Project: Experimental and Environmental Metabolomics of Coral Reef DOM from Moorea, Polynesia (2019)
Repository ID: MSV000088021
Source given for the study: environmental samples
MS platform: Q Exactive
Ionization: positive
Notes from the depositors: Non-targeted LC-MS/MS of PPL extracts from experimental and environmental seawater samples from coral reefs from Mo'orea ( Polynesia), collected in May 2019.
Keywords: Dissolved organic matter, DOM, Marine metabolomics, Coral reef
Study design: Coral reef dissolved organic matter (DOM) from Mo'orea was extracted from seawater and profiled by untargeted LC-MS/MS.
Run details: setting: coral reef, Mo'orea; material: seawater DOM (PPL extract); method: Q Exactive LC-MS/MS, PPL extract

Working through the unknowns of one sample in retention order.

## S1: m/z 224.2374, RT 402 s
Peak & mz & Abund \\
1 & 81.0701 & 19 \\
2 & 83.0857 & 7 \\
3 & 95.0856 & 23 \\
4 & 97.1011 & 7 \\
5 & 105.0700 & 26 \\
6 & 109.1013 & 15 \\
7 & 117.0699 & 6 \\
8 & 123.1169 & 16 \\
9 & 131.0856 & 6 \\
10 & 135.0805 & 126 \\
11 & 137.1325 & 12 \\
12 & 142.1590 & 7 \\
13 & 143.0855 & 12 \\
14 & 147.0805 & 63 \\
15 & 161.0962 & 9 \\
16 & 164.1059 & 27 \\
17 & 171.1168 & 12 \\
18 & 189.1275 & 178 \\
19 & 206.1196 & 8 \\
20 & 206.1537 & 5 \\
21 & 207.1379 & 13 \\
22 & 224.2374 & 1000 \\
Best ion formula, uncertain: C15H30N+. This spectrum alone may not be enough to confirm it.

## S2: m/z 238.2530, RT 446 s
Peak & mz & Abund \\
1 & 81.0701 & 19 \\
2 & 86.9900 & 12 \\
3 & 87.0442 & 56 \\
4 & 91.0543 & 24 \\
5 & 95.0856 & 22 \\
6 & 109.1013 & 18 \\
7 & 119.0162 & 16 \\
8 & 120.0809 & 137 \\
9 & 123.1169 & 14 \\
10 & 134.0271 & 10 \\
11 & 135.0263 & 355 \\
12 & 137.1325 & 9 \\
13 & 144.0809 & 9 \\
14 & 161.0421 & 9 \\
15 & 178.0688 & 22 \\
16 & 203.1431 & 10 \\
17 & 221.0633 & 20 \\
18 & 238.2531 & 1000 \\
Best ion formula, uncertain: C16H32N+. This spectrum alone may not be enough to confirm it.

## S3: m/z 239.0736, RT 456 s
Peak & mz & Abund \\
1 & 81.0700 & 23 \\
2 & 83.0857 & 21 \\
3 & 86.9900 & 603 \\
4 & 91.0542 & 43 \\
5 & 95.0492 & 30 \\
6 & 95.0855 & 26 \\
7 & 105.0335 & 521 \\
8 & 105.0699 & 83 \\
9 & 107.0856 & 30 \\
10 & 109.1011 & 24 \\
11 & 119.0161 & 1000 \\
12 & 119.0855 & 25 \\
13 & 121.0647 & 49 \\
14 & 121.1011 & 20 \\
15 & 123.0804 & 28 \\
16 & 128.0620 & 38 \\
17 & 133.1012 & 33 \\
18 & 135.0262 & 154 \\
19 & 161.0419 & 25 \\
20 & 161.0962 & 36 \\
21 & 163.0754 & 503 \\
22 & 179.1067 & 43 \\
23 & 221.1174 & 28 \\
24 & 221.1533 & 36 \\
Ion C12H15O3S+, likely [M+H]+ of C12H14O3S; structure open.
Peak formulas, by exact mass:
- 86.9900 C3H3OS+
- 91.0542 C7H7+
- 105.0335 C7H5O+
- 105.0699 C8H9+
- 119.0161 C4H7O2S+
- 121.0647 C8H9O+
- 135.0262 C8H7S+
- 163.0754 C10H11O2+ (C2H4OS lost)
- 179.1067 C11H15O2+ (COS lost)

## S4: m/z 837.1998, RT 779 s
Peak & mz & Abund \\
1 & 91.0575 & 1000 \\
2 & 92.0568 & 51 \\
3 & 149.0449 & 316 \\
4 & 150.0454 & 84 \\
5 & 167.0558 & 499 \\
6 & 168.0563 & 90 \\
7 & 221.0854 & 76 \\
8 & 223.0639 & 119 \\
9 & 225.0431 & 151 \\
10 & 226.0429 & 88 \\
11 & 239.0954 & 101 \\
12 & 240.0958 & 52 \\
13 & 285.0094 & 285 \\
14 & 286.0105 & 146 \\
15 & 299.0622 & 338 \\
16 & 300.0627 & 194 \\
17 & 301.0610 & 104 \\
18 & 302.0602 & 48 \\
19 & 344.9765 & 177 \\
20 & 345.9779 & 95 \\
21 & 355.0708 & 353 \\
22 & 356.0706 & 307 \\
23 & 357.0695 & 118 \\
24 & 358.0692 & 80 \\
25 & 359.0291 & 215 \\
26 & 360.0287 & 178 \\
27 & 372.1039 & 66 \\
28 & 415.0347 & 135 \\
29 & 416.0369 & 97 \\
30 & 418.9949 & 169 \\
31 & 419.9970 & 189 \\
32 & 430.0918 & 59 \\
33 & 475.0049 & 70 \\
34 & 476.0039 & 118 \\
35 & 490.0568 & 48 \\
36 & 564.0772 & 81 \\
Likely siloxane background ion.
